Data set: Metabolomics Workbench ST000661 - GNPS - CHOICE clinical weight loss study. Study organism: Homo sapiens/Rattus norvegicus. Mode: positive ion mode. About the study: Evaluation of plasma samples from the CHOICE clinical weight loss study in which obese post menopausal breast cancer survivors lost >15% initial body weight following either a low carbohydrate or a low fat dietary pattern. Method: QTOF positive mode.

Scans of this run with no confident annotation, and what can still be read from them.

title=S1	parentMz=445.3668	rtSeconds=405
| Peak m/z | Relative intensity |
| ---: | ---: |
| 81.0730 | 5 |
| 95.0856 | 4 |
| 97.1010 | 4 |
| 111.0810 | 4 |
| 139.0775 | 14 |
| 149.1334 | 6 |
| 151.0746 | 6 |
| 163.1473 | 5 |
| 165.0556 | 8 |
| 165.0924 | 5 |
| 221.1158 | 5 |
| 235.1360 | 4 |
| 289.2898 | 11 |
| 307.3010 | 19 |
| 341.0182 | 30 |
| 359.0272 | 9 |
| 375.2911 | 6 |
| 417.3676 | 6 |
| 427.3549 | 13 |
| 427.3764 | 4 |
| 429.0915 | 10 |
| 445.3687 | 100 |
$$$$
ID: The ion is C29H49O3+. This scan alone may not settle the call.

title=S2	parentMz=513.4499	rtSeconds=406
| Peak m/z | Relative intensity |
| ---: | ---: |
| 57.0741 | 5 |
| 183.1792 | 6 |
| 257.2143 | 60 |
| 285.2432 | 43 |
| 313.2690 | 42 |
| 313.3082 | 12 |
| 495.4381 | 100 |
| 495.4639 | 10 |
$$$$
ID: The ion is C31H61O5+. This ion alone may not settle the call.

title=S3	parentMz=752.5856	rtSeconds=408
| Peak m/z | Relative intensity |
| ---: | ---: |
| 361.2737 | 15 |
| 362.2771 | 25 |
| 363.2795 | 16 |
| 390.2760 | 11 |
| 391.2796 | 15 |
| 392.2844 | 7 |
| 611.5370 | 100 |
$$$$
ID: Ion formula probably C40H82NO11+. This spectrum alone may not be enough to confirm it.

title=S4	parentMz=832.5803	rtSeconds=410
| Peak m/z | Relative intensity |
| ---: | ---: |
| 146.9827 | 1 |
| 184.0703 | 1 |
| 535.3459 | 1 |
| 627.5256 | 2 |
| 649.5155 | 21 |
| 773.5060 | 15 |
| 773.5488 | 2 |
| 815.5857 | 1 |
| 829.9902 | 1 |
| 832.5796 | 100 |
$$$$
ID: Likely formula C46H84NO8P ([M+Na]+, ion C46H84NNaO8P+).

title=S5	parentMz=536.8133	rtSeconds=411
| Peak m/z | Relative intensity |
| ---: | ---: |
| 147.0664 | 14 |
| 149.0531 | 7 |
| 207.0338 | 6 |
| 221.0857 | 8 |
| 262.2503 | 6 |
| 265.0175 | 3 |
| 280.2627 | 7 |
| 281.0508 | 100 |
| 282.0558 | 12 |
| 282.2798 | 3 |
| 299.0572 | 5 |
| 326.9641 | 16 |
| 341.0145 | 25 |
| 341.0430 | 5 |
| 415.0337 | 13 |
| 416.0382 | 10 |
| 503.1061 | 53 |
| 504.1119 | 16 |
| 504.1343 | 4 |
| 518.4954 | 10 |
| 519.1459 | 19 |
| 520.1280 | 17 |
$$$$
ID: Likely siloxane background ion.

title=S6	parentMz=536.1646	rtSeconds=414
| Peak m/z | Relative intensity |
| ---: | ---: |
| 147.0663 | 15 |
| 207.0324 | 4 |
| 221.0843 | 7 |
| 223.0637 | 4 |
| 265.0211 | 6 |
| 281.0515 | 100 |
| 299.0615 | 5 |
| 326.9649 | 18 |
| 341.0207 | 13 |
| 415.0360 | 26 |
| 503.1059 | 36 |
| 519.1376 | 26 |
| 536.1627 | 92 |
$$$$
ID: Likely siloxane background ion.

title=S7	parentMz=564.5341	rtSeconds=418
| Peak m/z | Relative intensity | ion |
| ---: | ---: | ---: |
| 250.2525 | 6 | C17H32N+ |
| 262.2536 | 66 | C18H32N+ |
| 264.2683 | 20 | C18H34N+ |
| 280.2624 | 8 |  |
| 282.2789 | 3 |  |
| 516.5128 | 3 |  |
| 528.5115 | 10 |  |
| 546.5237 | 100 | C36H68NO2+ loss of H2O |
| 564.5333 | 18 | C36H70NO3+ precursor |
$$$$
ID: A weak lead: Cer 36:2;O2, C36H69NO3, [M+H]+.

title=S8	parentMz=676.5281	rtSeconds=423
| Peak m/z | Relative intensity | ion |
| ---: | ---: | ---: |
| 266.2841 | 4 | C18H36N+ |
| 279.2679 | 4 | C19H35O+ |
| 285.2407 | 3 |  |
| 311.2569 | 4 |  |
| 313.2733 | 78 | C19H37O3+ |
| 364.2612 | 37 | C18H39NO4P+ |
| 436.2811 | 2 |  |
| 535.5067 | 12 |  |
| 616.1750 | 28 |  |
| 676.5272 | 100 | C37H75NO7P+ precursor |
$$$$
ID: A weak lead: PE O-32:1, C37H74NO7P, [M+H]+.

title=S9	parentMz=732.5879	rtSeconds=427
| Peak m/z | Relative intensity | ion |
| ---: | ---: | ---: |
| 184.0727 | 19 | C9H12O4+• |
| 591.5331 | 100 | C38H71O4+ loss of C3H12NO3P |
| 601.5148 | 10 |  |
$$$$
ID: Ion formula probably C41H83NO7P+.

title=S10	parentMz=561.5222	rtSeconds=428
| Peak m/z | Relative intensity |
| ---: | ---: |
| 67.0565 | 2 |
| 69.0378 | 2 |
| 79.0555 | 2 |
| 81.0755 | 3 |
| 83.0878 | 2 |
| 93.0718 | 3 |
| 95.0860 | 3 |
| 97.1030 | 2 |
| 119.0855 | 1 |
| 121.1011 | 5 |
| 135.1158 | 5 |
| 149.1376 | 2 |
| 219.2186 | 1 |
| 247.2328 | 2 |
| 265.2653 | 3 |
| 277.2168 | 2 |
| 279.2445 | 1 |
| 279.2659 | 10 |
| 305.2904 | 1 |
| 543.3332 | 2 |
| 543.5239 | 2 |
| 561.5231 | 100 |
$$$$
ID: By mass alone: 121.1011 C9H13+, 119.0855 C9H11+, 95.0860 C7H11+.

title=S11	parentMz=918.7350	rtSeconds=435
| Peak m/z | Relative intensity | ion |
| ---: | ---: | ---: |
| 277.2157 | 15 | C18H29O2+ |
| 293.2139 | 8 |  |
| 529.3912 | 6 | C33H53O5+ |
| 573.4880 | 11 | C37H65O4+ |
| 589.4804 | 39 |  |
| 601.4397 | 7 |  |
| 603.4610 | 5 | C37H63O6+ |
| 605.4810 | 19 | C37H65O6+ |
| 627.4620 | 44 |  |
| 629.4720 | 5 |  |
| 631.4755 | 5 |  |
| 725.5719 | 5 |  |
| 751.5855 | 5 |  |
| 759.5806 | 9 | C46H79O8+ loss of C9H21NO |
| 765.5999 | 7 |  |
| 783.6132 | 9 |  |
| 847.6841 | 7 | C55H91O6+ loss of H9NO3 |
| 849.6836 | 7 | C51H93O9+ loss of C4H7N |
| 865.6877 | 58 |  |
| 883.7036 | 100 | C55H95O8+ loss of H2O + NH3 |
| 900.7095 | 10 | C55H96O9+• |
| 901.7050 | 5 |  |
$$$$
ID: Ion formula probably C55H100NO9+.

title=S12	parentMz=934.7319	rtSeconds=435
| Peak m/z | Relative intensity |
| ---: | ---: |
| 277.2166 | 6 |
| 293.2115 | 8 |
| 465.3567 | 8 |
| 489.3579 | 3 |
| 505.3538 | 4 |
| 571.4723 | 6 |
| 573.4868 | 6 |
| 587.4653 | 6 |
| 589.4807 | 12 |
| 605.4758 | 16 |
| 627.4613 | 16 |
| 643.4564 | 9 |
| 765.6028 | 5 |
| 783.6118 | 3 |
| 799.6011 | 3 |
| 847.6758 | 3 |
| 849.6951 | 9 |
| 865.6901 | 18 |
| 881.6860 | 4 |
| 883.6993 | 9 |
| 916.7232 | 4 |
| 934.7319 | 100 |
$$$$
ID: Neutral losses: H2O to 916.7232.

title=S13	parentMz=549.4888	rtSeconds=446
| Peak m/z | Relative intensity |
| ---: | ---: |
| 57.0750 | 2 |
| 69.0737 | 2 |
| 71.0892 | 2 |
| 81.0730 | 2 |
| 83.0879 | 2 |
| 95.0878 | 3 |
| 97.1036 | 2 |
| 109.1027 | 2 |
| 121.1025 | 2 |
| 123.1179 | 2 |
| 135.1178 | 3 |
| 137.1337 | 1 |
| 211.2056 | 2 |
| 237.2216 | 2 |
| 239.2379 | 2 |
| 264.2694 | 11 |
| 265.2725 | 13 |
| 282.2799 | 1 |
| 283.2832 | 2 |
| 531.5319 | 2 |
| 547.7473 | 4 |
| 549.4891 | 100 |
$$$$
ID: Ion formula probably C35H65O4+. This spectrum alone may not be enough to confirm it.

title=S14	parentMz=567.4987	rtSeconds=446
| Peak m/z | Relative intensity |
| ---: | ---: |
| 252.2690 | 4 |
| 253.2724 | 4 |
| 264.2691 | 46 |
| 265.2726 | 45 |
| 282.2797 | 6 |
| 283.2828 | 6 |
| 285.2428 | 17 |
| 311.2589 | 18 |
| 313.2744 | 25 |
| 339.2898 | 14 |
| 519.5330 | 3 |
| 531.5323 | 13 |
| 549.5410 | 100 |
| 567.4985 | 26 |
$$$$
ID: The ion is C35H67O5+. Some main peaks are unassigned, so the spectrum may be mixed.

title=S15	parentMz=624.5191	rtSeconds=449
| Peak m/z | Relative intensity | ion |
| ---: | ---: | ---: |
| 211.2064 | 4 | C14H27O+ |
| 245.2269 | 5 | C18H29+ |
| 263.2375 | 16 | C18H31O+ |
| 325.2384 | 4 | C19H33O4+ |
| 327.2543 | 100 | C19H35O4+ |
| 353.2694 | 16 | C21H37O4+ |
| 379.2854 | 99 | C23H39O4+ |
| 381.3007 | 9 | C23H41O4+ |
| 407.3165 | 65 | C25H43O4+ |
| 491.4102 | 3 |  |
| 519.4411 | 63 | C33H59O4+ loss of C4H11NO2 |
| 547.4722 | 59 | C35H63O4+ loss of C2H7NO2 |
| 607.4933 | 4 | C37H67O6+ loss of NH3 |
| 624.5197 | 74 | C37H70NO6+ precursor |
$$$$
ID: Likely formula C37H66O6 ([M+NH4]+, ion C37H70NO6+).

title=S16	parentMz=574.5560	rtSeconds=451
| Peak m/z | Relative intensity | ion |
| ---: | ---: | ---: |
| 250.2520 | 7 |  |
| 262.2526 | 72 | C18H32N+ |
| 264.2683 | 6 | C18H34N+ |
| 280.2633 | 9 | C18H34NO+ |
| 539.4912 | 4 |  |
| 544.5460 | 4 | C37H70NO+ loss of CH2O |
| 556.5418 | 10 |  |
| 574.5541 | 100 | C38H72NO2+ precursor |
$$$$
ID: Ion formula probably C38H72NO2+. This ion alone may not settle the call.

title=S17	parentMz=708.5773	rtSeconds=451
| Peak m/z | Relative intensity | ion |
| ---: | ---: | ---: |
| 409.2940 | 16 | C24H41O5+ |
| 411.3109 | 22 | C24H43O5+ |
| 435.3092 | 36 |  |
| 437.3251 | 17 | C26H45O5+ |
| 463.3391 | 3 |  |
| 575.5026 | 100 | C37H67O4+ loss of C5H11NO3 |
| 708.5761 | 99 | C42H78NO7+ precursor |
$$$$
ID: Likely formula C42H74O7 ([M+NH4]+, ion C42H78NO7+).

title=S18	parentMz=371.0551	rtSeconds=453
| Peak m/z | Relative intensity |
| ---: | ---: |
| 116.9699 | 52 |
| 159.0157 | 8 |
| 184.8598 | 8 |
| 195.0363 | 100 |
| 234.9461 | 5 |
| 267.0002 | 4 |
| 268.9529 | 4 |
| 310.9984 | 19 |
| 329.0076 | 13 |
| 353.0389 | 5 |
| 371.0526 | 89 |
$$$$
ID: Likely metal adduct ion.

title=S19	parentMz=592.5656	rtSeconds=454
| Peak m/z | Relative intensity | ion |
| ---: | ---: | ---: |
| 250.2534 | 6 | C17H32N+ |
| 262.2534 | 67 | C18H32N+ |
| 264.2691 | 7 | C18H34N+ |
| 280.2636 | 10 | C18H34NO+ |
| 544.5444 | 4 | C37H70NO+ loss of CH4O2 |
| 556.5432 | 12 |  |
| 574.5545 | 100 | C38H72NO2+ loss of H2O |
| 592.5645 | 15 | C38H74NO3+ precursor |
$$$$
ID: A weak lead: Cer 38:2;O2, C38H73NO3, [M+H]+.

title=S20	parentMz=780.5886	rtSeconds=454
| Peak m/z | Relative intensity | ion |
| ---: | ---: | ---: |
| 294.3162 | 4 | C20H40N+ |
| 307.3003 | 3 |  |
| 389.3054 | 100 | C25H41O3+ |
| 392.2924 | 47 | C20H43NO4P+ |
| 512.3130 | 6 | C27H47NO6P+ |
| 639.5709 | 27 | C43H75O3+ loss of C2H8NO4P |
| 762.5790 | 5 | C45H81NO6P+ loss of H2O |
| 780.5892 | 76 | C45H83NO7P+ precursor |
$$$$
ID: A weak lead: PE O-40:5, C45H82NO7P, [M+H]+.

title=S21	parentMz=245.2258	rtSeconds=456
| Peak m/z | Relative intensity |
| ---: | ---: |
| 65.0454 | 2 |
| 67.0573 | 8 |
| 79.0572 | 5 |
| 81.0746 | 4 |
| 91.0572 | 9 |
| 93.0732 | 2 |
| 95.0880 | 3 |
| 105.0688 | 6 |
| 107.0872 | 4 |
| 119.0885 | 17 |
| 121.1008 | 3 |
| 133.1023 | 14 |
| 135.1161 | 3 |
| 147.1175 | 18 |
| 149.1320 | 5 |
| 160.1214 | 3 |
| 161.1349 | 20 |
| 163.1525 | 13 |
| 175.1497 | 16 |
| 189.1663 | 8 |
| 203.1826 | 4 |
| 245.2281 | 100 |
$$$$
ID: The ion is C18H29+. This ion alone may not settle the call.

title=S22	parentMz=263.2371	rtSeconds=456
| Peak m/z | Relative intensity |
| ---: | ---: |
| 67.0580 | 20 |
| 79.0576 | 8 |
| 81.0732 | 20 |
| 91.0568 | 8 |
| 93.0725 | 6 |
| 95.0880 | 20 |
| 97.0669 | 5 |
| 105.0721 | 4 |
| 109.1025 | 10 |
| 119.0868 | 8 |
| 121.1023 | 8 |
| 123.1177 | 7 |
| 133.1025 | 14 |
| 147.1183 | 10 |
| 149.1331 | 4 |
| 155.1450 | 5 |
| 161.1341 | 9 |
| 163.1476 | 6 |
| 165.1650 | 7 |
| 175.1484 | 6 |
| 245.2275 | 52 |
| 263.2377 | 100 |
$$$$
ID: Neutral losses: H2O to 245.2275. By mass alone: 165.1650 C12H21+, 149.1331 C11H17+, 133.1025 C10H13+, 123.1177 C9H15+, 121.1023 C9H13+, 119.0868 C9H11+.
